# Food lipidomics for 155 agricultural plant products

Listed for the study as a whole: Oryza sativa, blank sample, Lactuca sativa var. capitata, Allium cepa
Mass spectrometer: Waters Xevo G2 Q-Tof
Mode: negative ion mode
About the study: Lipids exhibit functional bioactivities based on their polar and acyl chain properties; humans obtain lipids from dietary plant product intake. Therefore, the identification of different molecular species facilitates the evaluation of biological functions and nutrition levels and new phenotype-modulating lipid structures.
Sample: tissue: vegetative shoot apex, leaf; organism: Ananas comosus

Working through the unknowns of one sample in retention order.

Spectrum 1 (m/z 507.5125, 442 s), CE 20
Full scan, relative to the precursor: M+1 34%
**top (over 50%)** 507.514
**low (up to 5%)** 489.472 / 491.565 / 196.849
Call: Best ion formula, uncertain: C34H67O2-. This scan alone may not settle the call.

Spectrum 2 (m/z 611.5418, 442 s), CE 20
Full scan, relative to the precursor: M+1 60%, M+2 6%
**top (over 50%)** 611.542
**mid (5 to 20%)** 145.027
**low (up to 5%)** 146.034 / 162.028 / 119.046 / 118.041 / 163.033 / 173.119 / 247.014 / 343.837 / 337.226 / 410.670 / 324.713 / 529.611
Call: The ion is C41H71O3-. This scan alone may not settle the call.

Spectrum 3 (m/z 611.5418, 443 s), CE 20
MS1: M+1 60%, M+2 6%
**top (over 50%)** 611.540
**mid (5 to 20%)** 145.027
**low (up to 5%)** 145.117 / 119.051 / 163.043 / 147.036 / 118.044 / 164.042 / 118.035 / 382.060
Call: The ion is C41H71O3-. This scan alone may not settle the call.

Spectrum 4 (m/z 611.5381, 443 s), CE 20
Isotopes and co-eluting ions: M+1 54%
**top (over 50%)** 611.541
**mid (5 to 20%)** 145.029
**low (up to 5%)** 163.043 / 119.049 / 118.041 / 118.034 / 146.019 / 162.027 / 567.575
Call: The ion is C41H71O3-. This scan alone may not settle the call.

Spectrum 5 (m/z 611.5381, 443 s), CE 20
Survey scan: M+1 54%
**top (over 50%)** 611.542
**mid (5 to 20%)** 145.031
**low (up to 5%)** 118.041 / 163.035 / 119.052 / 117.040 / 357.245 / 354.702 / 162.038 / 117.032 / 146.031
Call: Tentatively Randilongin, CCCCCCCCCCCCCCCCCCCCCCCCCCCCCCCCOC(=O)C=Cc1ccc(O)cc1 or a related isomer (C41H72O3, [M-H]-). Class: Cinnamic acids and derivatives. This scan alone may not settle the call. (p = 0.62).
Fragment ions: 119.052 C8H7O-; 145.031 C9H5O2-; 357.245 C23H33O3-; 611.542 C41H71O3- precursor
Possible structures for C41H72O3 [M-H]- (probability): Randilongin, CCCCCCCCCCCCCCCCCCCCCCCCCCCCCCCCOC(=O)C=Cc1ccc(O)cc1 62%; something else 38%

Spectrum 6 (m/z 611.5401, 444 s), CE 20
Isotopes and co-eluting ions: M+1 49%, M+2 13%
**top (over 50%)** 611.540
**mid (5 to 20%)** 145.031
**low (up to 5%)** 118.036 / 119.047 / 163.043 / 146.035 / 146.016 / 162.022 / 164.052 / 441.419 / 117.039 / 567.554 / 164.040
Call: The ion is C41H71O3-. This scan alone may not settle the call.

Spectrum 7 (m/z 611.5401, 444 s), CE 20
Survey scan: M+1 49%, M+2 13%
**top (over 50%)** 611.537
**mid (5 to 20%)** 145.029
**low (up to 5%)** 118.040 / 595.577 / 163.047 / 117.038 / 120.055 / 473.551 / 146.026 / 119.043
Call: The ion is C41H71O3-. This scan alone may not settle the call.

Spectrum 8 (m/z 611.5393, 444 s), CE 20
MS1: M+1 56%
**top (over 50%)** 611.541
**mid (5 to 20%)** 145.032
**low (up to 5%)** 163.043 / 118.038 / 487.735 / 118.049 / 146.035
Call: The ion is C41H71O3-. This scan alone may not settle the call.

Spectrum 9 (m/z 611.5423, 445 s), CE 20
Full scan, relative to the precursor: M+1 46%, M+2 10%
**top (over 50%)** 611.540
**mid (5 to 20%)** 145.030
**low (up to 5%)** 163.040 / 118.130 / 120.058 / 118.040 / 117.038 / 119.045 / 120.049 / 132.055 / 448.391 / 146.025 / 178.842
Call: Tentatively Randilongin, CCCCCCCCCCCCCCCCCCCCCCCCCCCCCCCCOC(=O)C=Cc1ccc(O)cc1 or a related isomer (C41H72O3, [M-H]-). Class: Cinnamic acids and derivatives. (p = 0.61).
Fragment ions: 145.030 C9H5O2-; 163.040 C9H7O3-; 611.540 C41H71O3- precursor
Possible structures for C41H72O3 [M-H]- (probability): Randilongin, CCCCCCCCCCCCCCCCCCCCCCCCCCCCCCCCOC(=O)C=Cc1ccc(O)cc1 61%; something else 39%

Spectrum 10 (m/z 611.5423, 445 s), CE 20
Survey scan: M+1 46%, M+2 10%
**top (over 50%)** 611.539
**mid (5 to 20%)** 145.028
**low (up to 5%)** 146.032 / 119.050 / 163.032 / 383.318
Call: Tentatively Randilongin, CCCCCCCCCCCCCCCCCCCCCCCCCCCCCCCCOC(=O)C=Cc1ccc(O)cc1 or a related isomer (C41H72O3, [M-H]-). Class: Cinnamic acids and derivatives. This scan alone may not settle the call. (p = 0.62).
Fragment ions: 119.050 C8H7O-; 145.028 C9H5O2-; 611.539 C41H71O3- precursor
Possible structures for C41H72O3 [M-H]- (probability): Randilongin, CCCCCCCCCCCCCCCCCCCCCCCCCCCCCCCCOC(=O)C=Cc1ccc(O)cc1 62%; something else 38%

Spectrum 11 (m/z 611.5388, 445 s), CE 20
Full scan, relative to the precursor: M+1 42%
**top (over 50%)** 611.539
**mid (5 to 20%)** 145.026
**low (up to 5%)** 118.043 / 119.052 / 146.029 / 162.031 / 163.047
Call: The ion is C41H71O3-. This scan alone may not settle the call.

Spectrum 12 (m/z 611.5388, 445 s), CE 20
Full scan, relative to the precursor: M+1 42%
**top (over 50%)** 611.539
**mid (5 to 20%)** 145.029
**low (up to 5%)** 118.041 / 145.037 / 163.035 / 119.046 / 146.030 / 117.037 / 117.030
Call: Tentatively Randilongin, CCCCCCCCCCCCCCCCCCCCCCCCCCCCCCCCOC(=O)C=Cc1ccc(O)cc1 or a related isomer (C41H72O3, [M-H]-). Class: Cinnamic acids and derivatives. This scan alone may not settle the call. (p = 0.62).
Fragment ions: 145.029 C9H5O2-; 611.539 C41H71O3- precursor
Possible structures for C41H72O3 [M-H]- (probability): Randilongin, CCCCCCCCCCCCCCCCCCCCCCCCCCCCCCCCOC(=O)C=Cc1ccc(O)cc1 62%; something else 38%

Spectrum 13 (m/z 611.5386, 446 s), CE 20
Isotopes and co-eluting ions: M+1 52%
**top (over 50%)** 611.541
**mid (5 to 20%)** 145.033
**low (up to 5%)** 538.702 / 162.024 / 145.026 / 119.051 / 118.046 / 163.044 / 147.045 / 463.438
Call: The ion is C41H71O3-. This scan alone may not settle the call.

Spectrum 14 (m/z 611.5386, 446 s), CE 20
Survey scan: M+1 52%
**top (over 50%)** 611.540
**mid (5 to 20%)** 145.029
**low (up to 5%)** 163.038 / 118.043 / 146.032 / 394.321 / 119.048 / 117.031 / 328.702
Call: Tentatively Randilongin, CCCCCCCCCCCCCCCCCCCCCCCCCCCCCCCCOC(=O)C=Cc1ccc(O)cc1 or a related isomer (C41H72O3, [M-H]-). Class: Cinnamic acids and derivatives. This scan alone may not settle the call. (p = 0.62).
Fragment ions: 145.029 C9H5O2-; 611.540 C41H71O3- precursor
Possible structures for C41H72O3 [M-H]- (probability): Randilongin, CCCCCCCCCCCCCCCCCCCCCCCCCCCCCCCCOC(=O)C=Cc1ccc(O)cc1 62%; something else 38%

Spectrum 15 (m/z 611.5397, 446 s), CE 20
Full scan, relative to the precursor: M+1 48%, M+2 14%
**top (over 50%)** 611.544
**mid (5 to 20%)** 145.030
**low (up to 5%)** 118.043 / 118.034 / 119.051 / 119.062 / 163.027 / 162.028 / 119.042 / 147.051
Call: Tentatively Randilongin, CCCCCCCCCCCCCCCCCCCCCCCCCCCCCCCCOC(=O)C=Cc1ccc(O)cc1 or a related isomer (C41H72O3, [M-H]-). Class: Cinnamic acids and derivatives. This scan alone may not settle the call. (p = 0.62).
Fragment ions: 119.051 C8H7O-; 145.030 C9H5O2-; 611.544 C41H71O3- precursor
Possible structures for C41H72O3 [M-H]- (probability): Randilongin, CCCCCCCCCCCCCCCCCCCCCCCCCCCCCCCCOC(=O)C=Cc1ccc(O)cc1 62%; something else 38%

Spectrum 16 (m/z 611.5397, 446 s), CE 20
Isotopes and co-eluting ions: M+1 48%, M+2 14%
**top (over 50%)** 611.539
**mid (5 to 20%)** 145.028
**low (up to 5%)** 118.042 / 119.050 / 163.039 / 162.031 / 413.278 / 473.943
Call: The ion is C41H71O3-. Class: Cinnamic acids and derivatives. (p = 0.99).
Fragment ions: 119.050 C8H7O-; 163.039 C9H7O3-; 611.539 C41H71O3- precursor

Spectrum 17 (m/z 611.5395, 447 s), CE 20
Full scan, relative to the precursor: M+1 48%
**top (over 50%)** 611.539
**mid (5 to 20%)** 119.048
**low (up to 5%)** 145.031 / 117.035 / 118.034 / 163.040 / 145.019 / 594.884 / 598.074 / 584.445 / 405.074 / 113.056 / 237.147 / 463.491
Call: The ion is C41H71O3-. This scan alone may not settle the call.

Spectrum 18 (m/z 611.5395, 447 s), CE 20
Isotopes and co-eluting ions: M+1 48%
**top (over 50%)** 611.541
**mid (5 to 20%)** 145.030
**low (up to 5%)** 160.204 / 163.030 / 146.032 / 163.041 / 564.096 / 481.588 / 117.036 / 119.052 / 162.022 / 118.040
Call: Tentatively Randilongin, CCCCCCCCCCCCCCCCCCCCCCCCCCCCCCCCOC(=O)C=Cc1ccc(O)cc1 or a related isomer (C41H72O3, [M-H]-). Class: Cinnamic acids and derivatives. This scan alone may not settle the call. (p = 0.62).
Fragment ions: 117.036 C8H5O-; 119.052 C8H7O-; 145.030 C9H5O2-; 163.041 C9H7O3-; 611.541 C41H71O3- precursor
Possible structures for C41H72O3 [M-H]- (probability): Randilongin, CCCCCCCCCCCCCCCCCCCCCCCCCCCCCCCCOC(=O)C=Cc1ccc(O)cc1 62%; something else 38%

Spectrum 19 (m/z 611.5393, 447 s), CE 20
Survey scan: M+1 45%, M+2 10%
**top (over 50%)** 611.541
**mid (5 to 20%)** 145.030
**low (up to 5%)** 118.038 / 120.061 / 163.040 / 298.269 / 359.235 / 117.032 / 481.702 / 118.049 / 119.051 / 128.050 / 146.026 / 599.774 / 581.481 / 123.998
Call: Tentatively Randilongin, CCCCCCCCCCCCCCCCCCCCCCCCCCCCCCCCOC(=O)C=Cc1ccc(O)cc1 or a related isomer (C41H72O3, [M-H]-). Class: Cinnamic acids and derivatives. This scan alone may not settle the call. (p = 0.55).
Fragment ions: 119.051 C8H7O-; 145.030 C9H5O2-; 163.040 C9H7O3-; 611.541 C41H71O3- precursor
Possible structures for C41H72O3 [M-H]- (probability): Randilongin, CCCCCCCCCCCCCCCCCCCCCCCCCCCCCCCCOC(=O)C=Cc1ccc(O)cc1 55%; something else 45%

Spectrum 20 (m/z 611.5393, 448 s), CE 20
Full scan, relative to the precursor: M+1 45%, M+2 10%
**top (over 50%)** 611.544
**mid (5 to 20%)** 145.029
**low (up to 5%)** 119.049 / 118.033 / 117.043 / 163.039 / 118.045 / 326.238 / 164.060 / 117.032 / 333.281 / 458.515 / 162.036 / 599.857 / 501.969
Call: Tentatively Randilongin, CCCCCCCCCCCCCCCCCCCCCCCCCCCCCCCCOC(=O)C=Cc1ccc(O)cc1 or a related isomer (C41H72O3, [M-H]-). This scan alone may not settle the call. (p = 0.62).
Fragment ions: 145.029 C9H5O2-; 163.039 C9H7O3-; 333.281 C22H37O2-; 611.544 C41H71O3- precursor
Possible structures for C41H72O3 [M-H]- (probability): Randilongin, CCCCCCCCCCCCCCCCCCCCCCCCCCCCCCCCOC(=O)C=Cc1ccc(O)cc1 62%; something else 38%

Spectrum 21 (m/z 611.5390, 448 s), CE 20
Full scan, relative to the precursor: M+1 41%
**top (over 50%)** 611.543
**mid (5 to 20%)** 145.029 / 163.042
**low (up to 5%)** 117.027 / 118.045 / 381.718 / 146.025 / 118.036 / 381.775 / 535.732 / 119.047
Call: The ion is C41H71O3-. This scan alone may not settle the call.

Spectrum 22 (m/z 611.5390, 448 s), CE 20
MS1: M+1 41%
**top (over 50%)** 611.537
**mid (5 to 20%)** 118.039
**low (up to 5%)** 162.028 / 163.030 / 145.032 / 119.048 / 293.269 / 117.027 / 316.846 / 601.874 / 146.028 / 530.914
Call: The ion is C41H71O3-. This scan alone may not settle the call.

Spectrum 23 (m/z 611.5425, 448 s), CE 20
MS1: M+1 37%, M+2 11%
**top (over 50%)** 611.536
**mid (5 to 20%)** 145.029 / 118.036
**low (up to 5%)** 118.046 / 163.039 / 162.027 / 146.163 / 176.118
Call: The ion is C41H71O3-. This scan alone may not settle the call.

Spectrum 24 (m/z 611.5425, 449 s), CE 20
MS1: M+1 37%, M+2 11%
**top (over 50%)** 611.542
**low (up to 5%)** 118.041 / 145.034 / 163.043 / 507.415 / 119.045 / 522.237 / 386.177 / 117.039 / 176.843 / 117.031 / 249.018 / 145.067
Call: The ion is C41H71O3-. This scan alone may not settle the call.

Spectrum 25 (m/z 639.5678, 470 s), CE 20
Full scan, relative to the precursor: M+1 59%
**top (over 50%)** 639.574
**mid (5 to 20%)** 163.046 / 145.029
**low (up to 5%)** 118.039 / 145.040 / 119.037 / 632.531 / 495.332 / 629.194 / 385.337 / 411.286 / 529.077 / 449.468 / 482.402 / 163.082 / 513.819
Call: Best ion formula, uncertain: C43H75O3-. This scan alone may not settle the call.
